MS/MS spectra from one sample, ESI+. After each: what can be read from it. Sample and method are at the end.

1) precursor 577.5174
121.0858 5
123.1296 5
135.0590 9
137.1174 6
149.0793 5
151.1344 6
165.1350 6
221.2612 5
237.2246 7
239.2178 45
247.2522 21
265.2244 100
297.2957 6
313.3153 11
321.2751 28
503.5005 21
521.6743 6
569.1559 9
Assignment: Ion formula probably C37H69O4+. This scan alone may not settle the call. Retention time: 74.2 min.

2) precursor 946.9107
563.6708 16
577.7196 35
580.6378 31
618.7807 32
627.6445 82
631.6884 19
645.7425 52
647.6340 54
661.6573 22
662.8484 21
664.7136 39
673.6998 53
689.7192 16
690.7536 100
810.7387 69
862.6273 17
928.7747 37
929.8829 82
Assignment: Ion formula probably C61H120NO5+. Retention time: 74.1 min.

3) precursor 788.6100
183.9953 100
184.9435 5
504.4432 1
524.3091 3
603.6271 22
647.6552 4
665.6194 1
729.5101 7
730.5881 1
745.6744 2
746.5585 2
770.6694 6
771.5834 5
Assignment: Ion formula probably C44H87NO8P+. Retention time: 75.0 min.

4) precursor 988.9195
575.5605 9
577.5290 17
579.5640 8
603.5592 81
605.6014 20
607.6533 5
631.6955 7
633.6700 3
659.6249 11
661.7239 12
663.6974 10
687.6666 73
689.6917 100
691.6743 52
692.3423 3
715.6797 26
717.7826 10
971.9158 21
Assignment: Ion formula probably C63H122NO6+. This scan alone may not settle the call. Retention time: 74.5 min.

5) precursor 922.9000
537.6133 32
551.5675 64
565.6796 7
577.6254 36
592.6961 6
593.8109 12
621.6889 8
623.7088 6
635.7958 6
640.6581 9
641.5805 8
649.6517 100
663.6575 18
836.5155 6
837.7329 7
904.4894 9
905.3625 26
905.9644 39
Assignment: Ion formula probably C59H118NO5+. What was isolated is the M+2 isotope of that ion. Retention time: 74.7 min.

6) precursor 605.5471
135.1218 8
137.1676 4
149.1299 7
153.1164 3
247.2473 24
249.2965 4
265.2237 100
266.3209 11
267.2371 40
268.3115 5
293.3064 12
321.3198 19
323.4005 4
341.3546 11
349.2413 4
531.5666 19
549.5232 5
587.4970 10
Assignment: Ion formula probably C39H73O4+. Retention time: 74.8 min.

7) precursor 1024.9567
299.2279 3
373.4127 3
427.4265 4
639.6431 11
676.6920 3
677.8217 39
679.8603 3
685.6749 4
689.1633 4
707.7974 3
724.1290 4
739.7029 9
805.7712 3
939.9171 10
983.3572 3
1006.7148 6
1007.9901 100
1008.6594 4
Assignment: Ion formula probably C67H126NO5+. This scan alone may not settle the call. Some main peaks are unassigned, so the spectrum may be mixed. Retention time: 75.6 min.

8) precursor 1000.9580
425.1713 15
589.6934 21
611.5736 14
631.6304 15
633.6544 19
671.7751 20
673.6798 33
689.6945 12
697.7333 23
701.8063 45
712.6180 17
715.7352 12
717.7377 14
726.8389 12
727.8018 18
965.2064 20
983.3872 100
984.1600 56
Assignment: Ion formula probably C65H126NO5+. Retention time: 75.2 min.

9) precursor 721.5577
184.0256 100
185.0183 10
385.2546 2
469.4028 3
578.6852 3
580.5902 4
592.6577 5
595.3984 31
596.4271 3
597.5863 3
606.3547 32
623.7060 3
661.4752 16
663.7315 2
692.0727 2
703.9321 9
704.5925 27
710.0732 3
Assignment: Ion formula probably C42H78N2O5P+. This scan alone may not settle the call. Retention time: 75.7 min.

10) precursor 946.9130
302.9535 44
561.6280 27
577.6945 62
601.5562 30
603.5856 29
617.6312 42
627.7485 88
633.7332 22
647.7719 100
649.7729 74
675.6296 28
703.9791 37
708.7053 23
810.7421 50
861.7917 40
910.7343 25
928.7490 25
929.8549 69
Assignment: Ion formula probably C61H120NO5+. This scan alone may not settle the call. Retention time: 75.2 min.

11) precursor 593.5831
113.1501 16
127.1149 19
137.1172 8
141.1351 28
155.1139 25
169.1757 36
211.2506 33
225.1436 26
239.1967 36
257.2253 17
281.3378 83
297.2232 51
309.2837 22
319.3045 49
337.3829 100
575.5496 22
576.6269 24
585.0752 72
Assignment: Ion formula probably C39H77O3+. This scan alone may not settle the call. Some main peaks are unassigned, so the spectrum may be mixed. Retention time: 74.8 min.

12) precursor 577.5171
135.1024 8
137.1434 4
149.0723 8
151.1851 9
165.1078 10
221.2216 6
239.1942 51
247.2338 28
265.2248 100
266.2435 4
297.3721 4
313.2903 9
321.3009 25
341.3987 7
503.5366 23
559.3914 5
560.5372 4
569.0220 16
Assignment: Ion formula probably C37H69O4+. This scan alone may not settle the call. Retention time: 75.3 min.

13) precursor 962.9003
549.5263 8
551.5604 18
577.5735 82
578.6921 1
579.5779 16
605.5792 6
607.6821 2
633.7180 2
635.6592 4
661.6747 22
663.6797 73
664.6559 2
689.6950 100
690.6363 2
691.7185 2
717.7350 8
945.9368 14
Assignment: Ion formula probably C61H120NO6+. Retention time: 73.9 min.

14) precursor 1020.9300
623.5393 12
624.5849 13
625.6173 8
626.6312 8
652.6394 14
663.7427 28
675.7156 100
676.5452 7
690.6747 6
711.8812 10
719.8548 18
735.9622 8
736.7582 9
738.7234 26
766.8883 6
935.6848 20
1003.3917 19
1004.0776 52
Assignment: Ion formula probably C67H122NO5+. This ion alone may not settle the call. Retention time: 74.0 min.

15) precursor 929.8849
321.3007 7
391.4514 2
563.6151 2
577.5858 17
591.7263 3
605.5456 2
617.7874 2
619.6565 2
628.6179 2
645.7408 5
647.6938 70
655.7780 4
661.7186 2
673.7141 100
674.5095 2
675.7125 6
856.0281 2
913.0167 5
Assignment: Ion formula probably C61H117O5+. This scan alone may not settle the call. Some main peaks are unassigned, so the spectrum may be mixed. Retention time: 74.4 min.

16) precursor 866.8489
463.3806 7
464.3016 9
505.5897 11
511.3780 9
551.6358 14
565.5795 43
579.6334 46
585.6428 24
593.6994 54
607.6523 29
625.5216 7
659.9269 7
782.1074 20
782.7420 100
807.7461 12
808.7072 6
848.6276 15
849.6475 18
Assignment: Ion formula probably C55H112NO5+. This scan alone may not settle the call. Retention time: 74.9 min.

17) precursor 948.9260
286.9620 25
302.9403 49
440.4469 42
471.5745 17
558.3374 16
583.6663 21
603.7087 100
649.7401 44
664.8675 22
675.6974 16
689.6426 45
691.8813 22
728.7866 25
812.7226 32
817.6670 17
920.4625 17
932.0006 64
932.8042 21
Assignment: Ion formula probably C61H122NO5+. This scan alone may not settle the call. Retention time: 75.8 min.

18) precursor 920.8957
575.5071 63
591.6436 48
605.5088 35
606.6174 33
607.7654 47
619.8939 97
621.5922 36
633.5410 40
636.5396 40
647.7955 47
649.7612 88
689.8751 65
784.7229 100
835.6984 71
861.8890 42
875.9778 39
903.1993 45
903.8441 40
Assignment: Ion formula probably C59H118NO5+. Retention time: 74.6 min.

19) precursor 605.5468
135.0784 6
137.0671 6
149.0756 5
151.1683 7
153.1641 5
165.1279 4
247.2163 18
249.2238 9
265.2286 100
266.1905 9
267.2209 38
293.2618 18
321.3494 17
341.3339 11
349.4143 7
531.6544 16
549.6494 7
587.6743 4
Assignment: The ion is C39H73O4+. This scan alone may not settle the call. Retention time: 73.7 min.

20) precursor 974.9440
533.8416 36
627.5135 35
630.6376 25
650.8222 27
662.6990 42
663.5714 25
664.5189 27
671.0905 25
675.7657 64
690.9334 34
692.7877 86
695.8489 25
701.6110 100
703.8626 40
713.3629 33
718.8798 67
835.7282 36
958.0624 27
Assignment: Ion formula probably C63H124NO5+. This scan alone may not settle the call. Retention time: 75.2 min.

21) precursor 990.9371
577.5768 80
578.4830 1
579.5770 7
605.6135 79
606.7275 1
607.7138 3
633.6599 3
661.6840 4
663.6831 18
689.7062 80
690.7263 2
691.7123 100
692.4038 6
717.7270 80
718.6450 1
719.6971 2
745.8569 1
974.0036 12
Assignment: Ion formula probably C63H124NO6+. This scan alone may not settle the call. Retention time: 75.1 min.

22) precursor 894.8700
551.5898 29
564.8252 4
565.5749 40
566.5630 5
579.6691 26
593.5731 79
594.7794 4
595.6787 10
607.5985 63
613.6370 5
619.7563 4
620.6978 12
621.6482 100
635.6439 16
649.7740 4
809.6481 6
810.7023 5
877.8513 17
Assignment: Ion formula probably C57H114NO5+. What was isolated is the M+2 isotope of that ion. Retention time: 73.7 min.

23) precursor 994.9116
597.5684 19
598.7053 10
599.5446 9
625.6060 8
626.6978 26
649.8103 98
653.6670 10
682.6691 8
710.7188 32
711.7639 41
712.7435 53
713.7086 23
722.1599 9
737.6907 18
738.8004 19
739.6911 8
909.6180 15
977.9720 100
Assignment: Ion formula probably C65H120NO5+. This ion alone may not settle the call. Retention time: 74.2 min.

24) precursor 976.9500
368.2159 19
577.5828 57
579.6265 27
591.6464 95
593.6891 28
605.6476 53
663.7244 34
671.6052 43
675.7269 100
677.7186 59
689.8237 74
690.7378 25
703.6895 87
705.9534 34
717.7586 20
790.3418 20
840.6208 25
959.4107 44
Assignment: Ion formula probably C63H124NO5+. What was isolated is the M+2 isotope of that ion. Retention time: 75.4 min.

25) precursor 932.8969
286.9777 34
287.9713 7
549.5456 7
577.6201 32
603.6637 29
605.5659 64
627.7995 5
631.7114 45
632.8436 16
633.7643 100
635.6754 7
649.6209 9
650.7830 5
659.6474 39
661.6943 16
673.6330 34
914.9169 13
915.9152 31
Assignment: Ion formula probably C60H118NO5+. This scan alone may not settle the call. Retention time: 73.8 min.

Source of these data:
Source: Homo sapiens
Instrument: LTQ Orbitrap Velos
Preparation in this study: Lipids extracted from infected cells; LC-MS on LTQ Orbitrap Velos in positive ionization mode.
Time: 24 h post-infection
Method: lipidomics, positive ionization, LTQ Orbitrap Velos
Dose: MOI 5
Strain: 2B4
Material: cells
Treatment: icSARS-CoV infection
Title: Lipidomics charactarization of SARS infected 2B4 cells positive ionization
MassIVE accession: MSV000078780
